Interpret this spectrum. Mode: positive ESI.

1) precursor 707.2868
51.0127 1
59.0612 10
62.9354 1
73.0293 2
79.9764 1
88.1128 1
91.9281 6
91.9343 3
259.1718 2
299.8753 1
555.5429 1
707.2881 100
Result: Tentative composition C34H54KO9P2+. Another ion of the same compound would help confirm this. Observed at 4.5 min.

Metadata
Organism: Homo sapiens
Mass spectrometer: Q-Exactive
Preparation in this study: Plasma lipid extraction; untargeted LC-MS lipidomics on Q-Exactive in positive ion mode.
Sample: clinical group: normal control; method: positive mode LC-MS, Q-Exactive; material: plasma
Project: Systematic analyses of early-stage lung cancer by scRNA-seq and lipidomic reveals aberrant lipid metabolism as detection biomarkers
